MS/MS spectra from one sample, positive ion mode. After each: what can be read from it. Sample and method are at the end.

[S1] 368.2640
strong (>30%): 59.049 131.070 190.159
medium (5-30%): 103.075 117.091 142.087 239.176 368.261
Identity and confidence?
Best ion formula, uncertain: C17H38NO7+. Estimated probability 0.66. RT = 508 s.
Assigned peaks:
- 59.049 C3H7O+
- 103.075 C5H11O2+
- 117.091 C6H13O2+
- 131.070 C6H11O3+
- 190.159 C13H20N+
- 368.261 C17H38NO7+ (precursor)

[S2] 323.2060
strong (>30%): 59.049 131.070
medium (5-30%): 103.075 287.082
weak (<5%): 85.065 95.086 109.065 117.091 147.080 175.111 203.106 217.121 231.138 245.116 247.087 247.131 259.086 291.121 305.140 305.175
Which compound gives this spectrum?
C15H31O7+; most likely C15H30O7 as [M+H]+. No structure assigned. Estimated probability 0.86. RT = 512 s.
Assigned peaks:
- 59.049 C3H7O+
- 85.065 C5H9O+
- 103.075 C5H11O2+
- 117.091 C6H13O2+
- 131.070 C6H11O3+
- 147.080 C10H11O+
Chance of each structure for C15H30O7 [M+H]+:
- CC(O)COC(C)COC(C)COC(C)COC(C)C(=O)O (in silico): 14%
- other: 86%

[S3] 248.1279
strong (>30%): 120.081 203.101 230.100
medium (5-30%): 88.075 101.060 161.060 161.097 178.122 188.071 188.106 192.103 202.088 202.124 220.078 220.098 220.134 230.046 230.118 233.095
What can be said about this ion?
C14H18NO3+; most likely C14H17NO3 as [M+H]+. No structure assigned. RT = 504 s

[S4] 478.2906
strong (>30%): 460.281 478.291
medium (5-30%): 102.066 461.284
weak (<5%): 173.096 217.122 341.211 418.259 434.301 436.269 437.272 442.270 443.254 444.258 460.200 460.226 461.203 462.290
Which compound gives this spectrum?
C25H40N3O6+; most likely C25H39N3O6 as [M+H]+. No structure assigned. Estimated probability 0.88. RT = 511 s.
Assigned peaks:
- 102.066 C3H8N3O+
- 436.269 C24H38NO6+ (CH2N2 lost)
- 443.254 C25H35N2O5+ (H2O + NH3 lost)
- 460.281 C25H38N3O5+ (H2O lost)
- 478.291 C25H40N3O6+ (precursor)

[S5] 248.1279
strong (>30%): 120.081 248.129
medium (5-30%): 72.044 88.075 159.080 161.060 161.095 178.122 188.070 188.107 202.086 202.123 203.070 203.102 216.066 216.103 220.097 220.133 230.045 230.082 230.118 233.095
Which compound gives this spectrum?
C14H18NO3+; most likely C14H17NO3 as [M+H]+. No structure assigned. Estimated probability 0.73. RT = 506 s.
Assigned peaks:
- 72.044 C3H6NO+
- 88.075 C4H10NO+
- 120.081 C8H10N+
- 159.080 C11H11O+ (C3H7NO2 lost)
- 161.060 C10H9O2+ (C4H9NO lost)
- 161.095 C11H13O+ (C3H5NO2 lost)
- 178.122 C11H16NO+ (C3H2O2 lost)
- 188.070 C11H10NO2+ (C3H8O lost)
- 188.107 C12H14NO+ (C2H4O2 lost)
- 202.086 C12H12NO2+ (C2H6O lost)
- 202.123 C13H16NO+ (CH2O2 lost)
- 203.070 C12H11O3+ (C2H7N lost)
- 220.097 C12H14NO3+ (C2H4 lost)
- 220.133 C13H18NO2+ (CO lost)
- 230.118 C14H16NO2+ (H2O lost)
- 248.129 C14H18NO3+ (precursor)

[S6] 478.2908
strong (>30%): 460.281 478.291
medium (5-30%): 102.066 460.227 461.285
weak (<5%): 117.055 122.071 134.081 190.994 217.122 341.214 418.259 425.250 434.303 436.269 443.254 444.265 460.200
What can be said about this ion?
C25H40N3O6+; most likely C25H39N3O6 as [M+H]+. No structure assigned. Estimated probability 0.87. RT = 499 s.
Assigned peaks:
- 102.066 C3H8N3O+
- 436.269 C24H38NO6+ (CH2N2 lost)
- 443.254 C25H35N2O5+ (H2O + NH3 lost)
- 460.281 C25H38N3O5+ (H2O lost)
- 478.291 C25H40N3O6+ (precursor)

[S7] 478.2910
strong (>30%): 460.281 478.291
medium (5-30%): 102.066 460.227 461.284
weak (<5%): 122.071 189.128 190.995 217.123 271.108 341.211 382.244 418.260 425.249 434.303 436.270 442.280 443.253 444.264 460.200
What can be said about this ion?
C25H40N3O6+; most likely C25H39N3O6 as [M+H]+. No structure assigned. Estimated probability 0.87. RT = 503 s.
Assigned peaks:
- 102.066 C3H8N3O+
- 436.270 C24H38NO6+ (CH2N2 lost)
- 443.253 C25H35N2O5+ (H2O + NH3 lost)
- 460.281 C25H38N3O5+ (H2O lost)
- 478.291 C25H40N3O6+ (precursor)

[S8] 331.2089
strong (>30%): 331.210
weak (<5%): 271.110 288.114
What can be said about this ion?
The ion is C15H32NaO6+. Another ion of the same compound would help confirm this. RT = 502 s

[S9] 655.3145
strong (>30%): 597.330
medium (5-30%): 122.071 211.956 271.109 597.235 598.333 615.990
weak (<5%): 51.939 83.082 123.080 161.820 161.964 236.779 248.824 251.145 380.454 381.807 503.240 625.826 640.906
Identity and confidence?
The ion is C27H52NaO16+. Another ion of the same compound would help confirm this. RT = 515 s

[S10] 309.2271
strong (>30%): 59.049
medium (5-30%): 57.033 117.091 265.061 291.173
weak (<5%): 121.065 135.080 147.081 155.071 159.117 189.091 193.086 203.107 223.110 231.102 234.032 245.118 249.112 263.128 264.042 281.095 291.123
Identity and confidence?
C15H33O6+; most likely C15H32O6 as [M+H]+. No structure assigned. This scan alone may not settle the call. Estimated probability 0.88. RT = 497 s.
Assigned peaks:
- 57.033 C3H5O+
- 59.049 C3H7O+
- 117.091 C6H13O2+
Chance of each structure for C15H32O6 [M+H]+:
- PPG (5), CC(O)COC(C)COC(C)COC(C)COC(C)CO: 30%
- CC(O)COC(C)COCC(C)OCC(C)OCC(C)O: 20%
- other: 50%

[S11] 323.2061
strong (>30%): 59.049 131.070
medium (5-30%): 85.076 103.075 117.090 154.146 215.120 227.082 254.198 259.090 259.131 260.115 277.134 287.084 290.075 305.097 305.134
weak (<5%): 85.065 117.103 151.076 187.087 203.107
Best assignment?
C15H31O7+; most likely C15H30O7 as [M+H]+. No structure assigned. Estimated probability 0.83. RT = 504 s.
Assigned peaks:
- 59.049 C3H7O+
- 85.065 C5H9O+
- 103.075 C5H11O2+
- 117.090 C6H13O2+
- 131.070 C6H11O3+
- 151.076 C9H11O2+
Chance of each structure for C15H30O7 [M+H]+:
- CC(O)COC(C)COC(C)COC(C)COC(C)C(=O)O (in silico): 14%
- other: 86%

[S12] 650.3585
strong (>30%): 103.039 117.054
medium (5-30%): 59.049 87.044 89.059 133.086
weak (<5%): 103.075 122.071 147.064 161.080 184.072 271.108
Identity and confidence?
Likely COC(=O)COCCOCCOCCOCCOCCOCCOCCOCCOCCOCCOCCOCC(=O)O (C27H52O16, [M+NH4]+). Estimated probability 0.71. RT = 516 s.
Assigned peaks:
- 59.049 C3H7O+
- 87.044 C4H7O2+
- 89.059 C4H9O2+
- 103.039 C4H7O3+
- 103.075 C5H11O2+
- 117.054 C5H9O3+
- 133.086 C6H13O3+
Chance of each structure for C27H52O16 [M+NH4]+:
- COC(=O)COCCOCCOCCOCCOCCOCCOCCOCCOCCOCCOCCOCC(=O)O: 71%
- other: 29%

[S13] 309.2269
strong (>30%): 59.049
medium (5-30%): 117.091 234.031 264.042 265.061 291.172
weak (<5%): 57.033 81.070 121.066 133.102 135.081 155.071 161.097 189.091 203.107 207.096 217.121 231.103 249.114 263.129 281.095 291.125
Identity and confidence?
[M+H]+ of C15H32O6; best candidate, uncertain: PPG (5), CC(O)COC(C)COC(C)COC(C)COC(C)CO. Class: Organooxygen compounds. Estimated probability 0.52. RT = 504 s.
Assigned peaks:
- 57.033 C3H5O+
- 59.049 C3H7O+
- 117.091 C6H13O2+
Chance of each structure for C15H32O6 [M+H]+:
- PPG (5), CC(O)COC(C)COC(C)COC(C)COC(C)CO: 52%
- CC(O)COC(C)COCC(C)OCC(C)OCC(C)O: 13%
- other: 35%

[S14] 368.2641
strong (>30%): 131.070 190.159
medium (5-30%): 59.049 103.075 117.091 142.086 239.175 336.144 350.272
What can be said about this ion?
Best ion formula, uncertain: C17H38NO7+. Estimated probability 0.66. RT = 507 s.
Assigned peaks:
- 59.049 C3H7O+
- 103.075 C5H11O2+
- 117.091 C6H13O2+
- 131.070 C6H11O3+
- 190.159 C13H20N+

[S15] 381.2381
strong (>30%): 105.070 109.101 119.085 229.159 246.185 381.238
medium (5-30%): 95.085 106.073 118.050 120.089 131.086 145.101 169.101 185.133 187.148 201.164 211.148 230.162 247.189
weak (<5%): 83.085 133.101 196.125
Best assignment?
Tentative formulas, best first: C20H33N2O5+, score 0.59. If right, neutral C20H32N2O5, [M+H]+. If C20H33N2O5+: peaks explained: 246.185 C16H24NO+, 229.159 C16H21O+, 201.164 C15H21+, 187.148 C14H19+, 185.133 C14H17+, 169.101 C13H13+, 145.101 C11H13+, 133.101 C10H13+, 131.086 C10H11+, 119.085 C9H11+, 118.050 C4H8NO3+, 109.101 C8H13+, 105.070 C8H9+, 95.085 C7H11+, 83.085 C6H11+. RT = 496 s

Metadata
Source given for the study: environmental samples
Instrument: Q Exactive
Preparation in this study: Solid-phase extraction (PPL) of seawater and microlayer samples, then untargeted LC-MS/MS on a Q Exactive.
Setting: seaspray mesocosm
Material: total organic matter
Extract: solid-phase extraction (PPL)
Data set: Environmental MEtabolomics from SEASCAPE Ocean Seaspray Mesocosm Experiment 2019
